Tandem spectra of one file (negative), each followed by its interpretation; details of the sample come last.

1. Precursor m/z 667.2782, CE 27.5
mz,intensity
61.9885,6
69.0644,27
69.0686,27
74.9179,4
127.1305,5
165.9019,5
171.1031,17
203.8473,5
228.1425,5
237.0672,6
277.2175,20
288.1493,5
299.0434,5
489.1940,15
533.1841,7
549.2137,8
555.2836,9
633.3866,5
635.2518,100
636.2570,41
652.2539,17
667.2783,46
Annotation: Best ion formula, uncertain: C37H39N4O8-.
Peak formulas, by exact mass: 171.1031 C9H15O3-; 237.0672 C14H9N2O2-; 277.2175 C18H29O2-; 299.0434 C13H7N4O5-; 533.1841 C31H25N4O5-; 635.2518 C36H35N4O7- (CH4O lost); 652.2539 C36H36N4O8-•; 667.2783 C37H39N4O8- (precursor)

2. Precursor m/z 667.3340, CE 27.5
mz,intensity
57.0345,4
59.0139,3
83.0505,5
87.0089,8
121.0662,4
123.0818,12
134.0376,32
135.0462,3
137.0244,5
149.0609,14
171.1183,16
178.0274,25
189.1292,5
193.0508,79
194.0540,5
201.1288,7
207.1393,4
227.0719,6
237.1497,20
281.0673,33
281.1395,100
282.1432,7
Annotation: Tentative formulas, best first: C34H51O13-, score 0.88. The first would be C34H52O13 as [M-H]-. Assuming C34H51O13-: fragment formulas: 281.1395 C15H21O5-, 281.0673 C13H13O7-, 237.1497 C14H21O3-, 227.0719 C14H11O3-, 201.1288 C14H17O-, 193.0508 C10H9O4-, 189.1292 C13H17O-, 171.1183 C13H15-, 149.0609 C9H9O2-, 137.0244 C7H5O3-, 123.0818 C8H11O-, 87.0089 C3H3O3-, 83.0505 C5H7O-, 57.0345 C3H5O-.

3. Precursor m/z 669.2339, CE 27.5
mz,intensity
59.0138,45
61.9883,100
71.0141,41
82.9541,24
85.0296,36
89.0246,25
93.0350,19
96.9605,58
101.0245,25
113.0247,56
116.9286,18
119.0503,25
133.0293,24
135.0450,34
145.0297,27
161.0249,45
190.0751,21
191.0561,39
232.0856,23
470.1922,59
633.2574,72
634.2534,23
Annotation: Mass differences fit HCl to 633.2574. By mass alone: 113.0247 C5H5O3-, 101.0245 C4H5O3-, 93.0350 C6H5O-, 89.0246 C3H5O3-, 85.0296 C4H5O2-, 71.0141 C3H3O2-, 59.0138 C2H3O2-. Often a marker: 113.0247 (hexuronic acid or hexose fragment), 93.0350 (phenolate), 89.0246 (lactate); isomers are possible.

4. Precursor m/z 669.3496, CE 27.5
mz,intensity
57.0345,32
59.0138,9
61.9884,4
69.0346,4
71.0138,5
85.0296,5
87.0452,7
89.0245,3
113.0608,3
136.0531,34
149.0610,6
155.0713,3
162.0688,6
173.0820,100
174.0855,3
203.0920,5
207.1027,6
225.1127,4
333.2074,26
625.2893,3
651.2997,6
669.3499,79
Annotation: Best ion formula, uncertain: C34H53O13-.
Peak formulas, by exact mass: 57.0345 C3H5O-; 59.0138 C2H3O2-; 69.0346 C4H5O-; 71.0138 C3H3O2-; 85.0296 C4H5O2-; 87.0452 C4H7O2-; 136.0531 C8H8O2-•; 149.0610 C9H9O2-; 173.0820 C8H13O4-; 207.1027 C12H15O3-; 333.2074 C20H29O4-; 669.3499 C34H53O13- (precursor)

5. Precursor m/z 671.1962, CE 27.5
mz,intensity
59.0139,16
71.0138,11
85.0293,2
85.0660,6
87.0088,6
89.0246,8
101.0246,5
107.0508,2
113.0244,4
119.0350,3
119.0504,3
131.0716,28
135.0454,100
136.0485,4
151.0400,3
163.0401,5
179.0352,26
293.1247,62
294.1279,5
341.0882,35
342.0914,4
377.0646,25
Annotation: Tentative formulas, best first: C26H40O18P-, score 0.60. The first would be C26H41O18P as [M-H]-. Assuming C26H40O18P-: main product ions: 377.0646 C14H18O10P-, 341.0882 C15H17O9-, 293.1247 C12H21O8-, 179.0352 C9H7O4-, 163.0401 C9H7O3-, 135.0454 C8H7O2-, 131.0716 C6H11O3-, 101.0246 C4H5O3-, 89.0246 C3H5O3-, 87.0088 C3H3O3-, 85.0660 C5H9O-, 71.0138 C3H3O2-, 59.0139 C2H3O2-.

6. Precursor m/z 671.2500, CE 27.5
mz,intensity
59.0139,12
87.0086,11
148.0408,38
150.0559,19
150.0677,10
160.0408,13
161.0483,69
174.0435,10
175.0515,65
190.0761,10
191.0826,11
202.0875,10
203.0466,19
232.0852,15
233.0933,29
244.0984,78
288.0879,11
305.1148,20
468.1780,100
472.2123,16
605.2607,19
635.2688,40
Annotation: By mass alone: 87.0086 C3H3O3-, 59.0139 C2H3O2-.

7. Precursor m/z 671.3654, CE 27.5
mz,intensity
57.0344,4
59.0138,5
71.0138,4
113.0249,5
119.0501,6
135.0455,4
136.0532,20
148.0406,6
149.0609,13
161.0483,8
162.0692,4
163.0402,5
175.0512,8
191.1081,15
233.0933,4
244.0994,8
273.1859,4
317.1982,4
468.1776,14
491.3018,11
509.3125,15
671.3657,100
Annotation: Best ion formula, uncertain: C34H55O13-.
Peak formulas, by exact mass: 57.0344 C3H5O-; 59.0138 C2H3O2-; 71.0138 C3H3O2-; 113.0249 C5H5O3-; 119.0501 C8H7O-; 135.0455 C8H7O2-; 136.0532 C8H8O2-•; 149.0609 C9H9O2-; 162.0692 C10H10O2-•; 163.0402 C9H7O3-; 191.1081 C12H15O2-; 273.1859 C18H25O2-; 317.1982 C16H29O6-; 491.3018 C28H43O7-; 509.3125 C28H45O8-; 671.3657 C34H55O13- (precursor)

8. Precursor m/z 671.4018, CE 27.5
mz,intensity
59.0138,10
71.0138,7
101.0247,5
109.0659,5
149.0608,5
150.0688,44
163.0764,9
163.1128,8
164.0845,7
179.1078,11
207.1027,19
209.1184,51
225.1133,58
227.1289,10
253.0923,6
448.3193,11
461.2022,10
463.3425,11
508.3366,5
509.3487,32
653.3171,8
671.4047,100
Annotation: Mass differences fit C6H10O5 to 509.3487. Tentative formulas, best first: C35H59O12-, score 0.89. Assuming C35H59O12-: fragment formulas: 509.3487 C29H49O7-, 463.3425 C28H47O5-, 227.1289 C12H19O4-, 225.1133 C12H17O4-, 209.1184 C12H17O3-, 207.1027 C12H15O3-, 179.1078 C11H15O2-, 163.1128 C11H15O-, 163.0764 C10H11O2-, 149.0608 C9H9O2-, 109.0659 C7H9O-, 101.0247 C4H5O3-, 71.0138 C3H3O2-, 59.0138 C2H3O2-.

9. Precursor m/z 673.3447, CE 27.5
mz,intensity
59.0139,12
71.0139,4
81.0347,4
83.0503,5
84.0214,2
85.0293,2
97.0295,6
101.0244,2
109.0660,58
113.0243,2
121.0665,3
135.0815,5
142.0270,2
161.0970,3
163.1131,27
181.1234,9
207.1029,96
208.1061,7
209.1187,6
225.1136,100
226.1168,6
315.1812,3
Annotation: Tentative formulas, best first: C33H53O14-, score 0.89. Assuming C33H53O14-: assigned ions: 225.1136 C12H17O4-, 209.1187 C12H17O3-, 207.1029 C12H15O3-, 181.1234 C11H17O2-, 163.1131 C11H15O-, 135.0815 C9H11O-, 109.0660 C7H9O-, 97.0295 C5H5O2-, 83.0503 C5H7O-, 71.0139 C3H3O2-, 59.0139 C2H3O2-.

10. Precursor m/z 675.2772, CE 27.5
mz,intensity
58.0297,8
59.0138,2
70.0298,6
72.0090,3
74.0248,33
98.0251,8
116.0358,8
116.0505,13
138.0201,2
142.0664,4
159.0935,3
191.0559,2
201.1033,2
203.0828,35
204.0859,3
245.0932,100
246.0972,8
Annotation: Best ion formula, uncertain: C33H43N2O13-.
Peak formulas, by exact mass: 58.0297 C2H4NO-; 70.0298 C3H4NO-; 74.0248 C2H4NO2-; 98.0251 C4H4NO2-; 116.0358 C4H6NO3-; 116.0505 C8H6N-; 203.0828 C11H11N2O2-; 245.0932 C13H13N2O3-

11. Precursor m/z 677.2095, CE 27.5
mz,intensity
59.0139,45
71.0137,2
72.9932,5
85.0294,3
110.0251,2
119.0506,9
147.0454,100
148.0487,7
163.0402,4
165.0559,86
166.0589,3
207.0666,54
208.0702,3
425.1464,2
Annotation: Best ion formula, uncertain: C32H37O16-.
Peak formulas, by exact mass: 59.0139 C2H3O2-; 72.9932 C2HO3-; 119.0506 C8H7O-; 147.0454 C9H7O2-; 165.0559 C9H9O3-; 207.0666 C11H11O4-

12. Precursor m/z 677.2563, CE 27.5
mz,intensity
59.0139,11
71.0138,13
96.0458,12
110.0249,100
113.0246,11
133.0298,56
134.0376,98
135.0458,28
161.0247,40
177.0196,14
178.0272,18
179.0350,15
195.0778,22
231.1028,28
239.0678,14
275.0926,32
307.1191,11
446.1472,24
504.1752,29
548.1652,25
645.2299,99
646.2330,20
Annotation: By mass alone: 113.0246 C5H5O3-, 110.0249 C5H4NO2-, 96.0458 C5H6NO-, 71.0138 C3H3O2-, 59.0139 C2H3O2-. Tentative formulas, best first: C32H41N2O14-, score 0.36.

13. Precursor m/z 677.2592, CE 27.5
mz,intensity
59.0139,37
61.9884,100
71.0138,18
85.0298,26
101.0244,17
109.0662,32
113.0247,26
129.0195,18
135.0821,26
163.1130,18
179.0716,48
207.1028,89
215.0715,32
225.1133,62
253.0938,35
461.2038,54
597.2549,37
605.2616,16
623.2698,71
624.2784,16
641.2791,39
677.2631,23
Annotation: By mass alone: 163.1130 C11H15O-, 135.0821 C9H11O-, 129.0195 C5H5O4-, 113.0247 C5H5O3-, 109.0662 C7H9O-, 101.0244 C4H5O3-, 85.0298 C4H5O2-, 71.0138 C3H3O2-, 59.0139 C2H3O2-. Often a marker: 113.0247 (hexuronic acid or hexose fragment); isomers are possible.

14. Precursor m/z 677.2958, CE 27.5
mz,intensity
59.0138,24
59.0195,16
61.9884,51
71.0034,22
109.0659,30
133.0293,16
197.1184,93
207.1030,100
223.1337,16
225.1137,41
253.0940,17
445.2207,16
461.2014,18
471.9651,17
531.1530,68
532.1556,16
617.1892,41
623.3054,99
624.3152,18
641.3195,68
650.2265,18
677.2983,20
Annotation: Mass differences fit HCl to 641.3195. By mass alone: 109.0659 C7H9O-, 59.0138 C2H3O2-.

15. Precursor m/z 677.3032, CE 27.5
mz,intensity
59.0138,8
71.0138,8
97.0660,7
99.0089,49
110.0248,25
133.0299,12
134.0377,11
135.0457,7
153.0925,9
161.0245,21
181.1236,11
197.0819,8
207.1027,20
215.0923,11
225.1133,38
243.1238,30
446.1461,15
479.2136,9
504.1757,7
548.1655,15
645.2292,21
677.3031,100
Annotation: A weak lead: MGDG 22:4;O6, C31H50O16, [M-H]-.
Peak formulas, by exact mass: 59.0138 C2H3O2-; 71.0138 C3H3O2-; 97.0660 C6H9O-; 99.0089 C4H3O3-; 133.0299 C8H5O2-; 134.0377 C8H6O2-•; 135.0457 C8H7O2-; 153.0925 C9H13O2-; 161.0245 C9H5O3-; 181.1236 C11H17O2-; 197.0819 C10H13O4-; 207.1027 C12H15O3-; 215.0923 C10H15O5-; 225.1133 C12H17O4-; 243.1238 C12H19O5-; 479.2136 C21H35O12-; 677.3031 C31H49O16- (precursor)

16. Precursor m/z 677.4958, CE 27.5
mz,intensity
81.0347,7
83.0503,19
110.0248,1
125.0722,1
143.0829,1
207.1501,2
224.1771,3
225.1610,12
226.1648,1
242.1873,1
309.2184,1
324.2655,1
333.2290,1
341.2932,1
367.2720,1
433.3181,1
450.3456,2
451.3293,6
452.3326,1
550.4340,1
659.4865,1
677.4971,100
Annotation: Best ion formula, uncertain: C36H65N6O6-.
Peak formulas, by exact mass: 81.0347 C5H5O-; 83.0503 C5H7O-; 125.0722 C6H9N2O-; 207.1501 C12H19N2O-; 224.1771 C12H22N3O-; 225.1610 C12H21N2O2-; 242.1873 C12H24N3O2-; 309.2184 C17H29N2O3-; 333.2290 C17H33O6-; 341.2932 C18H37N4O2-; 367.2720 C19H35N4O3-; 433.3181 C24H41N4O3-; 450.3456 C24H44N5O3-; 451.3293 C24H43N4O4-; 659.4865 C36H63N6O5- (H2O lost); 677.4971 C36H65N6O6- (precursor)

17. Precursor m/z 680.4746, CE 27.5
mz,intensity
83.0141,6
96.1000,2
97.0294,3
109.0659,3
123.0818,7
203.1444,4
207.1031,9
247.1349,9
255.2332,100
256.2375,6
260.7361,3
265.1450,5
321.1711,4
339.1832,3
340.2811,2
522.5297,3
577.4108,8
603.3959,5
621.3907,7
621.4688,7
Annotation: Best ion formula, uncertain: C38H66NO9-.
Peak formulas, by exact mass: 83.0141 C4H3O2-; 123.0818 C8H11O-; 207.1031 C12H15O3-; 247.1349 C15H19O3-; 255.2332 C16H31O2-; 265.1450 C15H21O4-; 321.1711 C18H25O5-; 577.4108 C34H57O7-
Ranked candidates for C38H67NO9 [M-H]-: 0.28 CCCCCCCCCCCCCCC(O)C(O)C(COC1OC(CO)C(O)C(O)C1O)NC(=O)CCCCCCCc1ccccc1; 0.72 other

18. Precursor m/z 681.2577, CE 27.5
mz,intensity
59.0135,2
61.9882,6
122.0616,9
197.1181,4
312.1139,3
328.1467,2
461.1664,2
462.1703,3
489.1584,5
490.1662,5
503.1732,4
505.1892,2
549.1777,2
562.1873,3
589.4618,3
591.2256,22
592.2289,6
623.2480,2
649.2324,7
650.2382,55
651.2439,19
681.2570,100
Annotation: Mass differences fit CH4O to 649.2324. By mass alone: 122.0616 C7H8NO-.

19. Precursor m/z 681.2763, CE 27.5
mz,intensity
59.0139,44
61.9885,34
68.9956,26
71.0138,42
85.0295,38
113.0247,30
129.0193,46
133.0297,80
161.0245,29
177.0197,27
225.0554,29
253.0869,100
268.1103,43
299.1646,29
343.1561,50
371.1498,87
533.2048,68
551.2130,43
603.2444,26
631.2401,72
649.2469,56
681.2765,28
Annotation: Best ion formula, uncertain: C33H45O15-.
Peak formulas, by exact mass: 59.0139 C2H3O2-; 71.0138 C3H3O2-; 85.0295 C4H5O2-; 113.0247 C5H5O3-; 129.0193 C5H5O4-; 133.0297 C8H5O2-; 161.0245 C9H5O3-; 177.0197 C9H5O4-; 225.0554 C14H9O3-; 253.0869 C16H13O3-; 268.1103 C17H16O3-•; 343.1561 C20H23O5-; 371.1498 C21H23O6-; 533.2048 C27H33O11-; 551.2130 C27H35O12-; 603.2444 C31H39O12- (C2H6O3 lost); 631.2401 C32H39O13- (CH6O2 lost); 681.2765 C33H45O15- (precursor)

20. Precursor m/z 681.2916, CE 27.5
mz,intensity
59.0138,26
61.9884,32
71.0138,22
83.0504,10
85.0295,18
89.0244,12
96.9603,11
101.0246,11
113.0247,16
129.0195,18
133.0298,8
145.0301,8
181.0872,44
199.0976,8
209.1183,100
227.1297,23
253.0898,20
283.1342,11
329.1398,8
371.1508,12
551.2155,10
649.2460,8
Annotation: By mass alone: 129.0195 C5H5O4-, 113.0247 C5H5O3-, 101.0246 C4H5O3-, 89.0244 C3H5O3-, 85.0295 C4H5O2-, 83.0504 C5H7O-, 71.0138 C3H3O2-, 59.0138 C2H3O2-. Often a marker: 113.0247 (hexuronic acid or hexose fragment); isomers are possible.

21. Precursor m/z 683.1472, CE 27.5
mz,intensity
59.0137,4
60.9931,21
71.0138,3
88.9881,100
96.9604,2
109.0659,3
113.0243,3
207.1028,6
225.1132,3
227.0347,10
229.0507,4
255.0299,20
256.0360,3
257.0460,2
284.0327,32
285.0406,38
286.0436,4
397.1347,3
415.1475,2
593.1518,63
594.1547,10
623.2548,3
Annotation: Best ion formula, uncertain: C29H31O19-.
Peak formulas, by exact mass: 60.9931 CHO3-; 88.9881 C2HO4-; 207.1028 C12H15O3-; 227.0347 C13H7O4-; 284.0327 C15H8O6-•; 285.0406 C15H9O6-; 593.1518 C27H29O15- (C2H2O4 lost)

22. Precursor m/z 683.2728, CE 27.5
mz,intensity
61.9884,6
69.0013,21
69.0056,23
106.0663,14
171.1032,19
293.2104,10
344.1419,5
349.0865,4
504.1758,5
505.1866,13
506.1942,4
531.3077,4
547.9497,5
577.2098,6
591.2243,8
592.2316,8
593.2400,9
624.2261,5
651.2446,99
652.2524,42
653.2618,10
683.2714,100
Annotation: By mass alone: 171.1032 C9H15O3-, 106.0663 C7H8N-.

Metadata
Study organism: Lygodium japonicum
MS platform: Q Exactive
Title: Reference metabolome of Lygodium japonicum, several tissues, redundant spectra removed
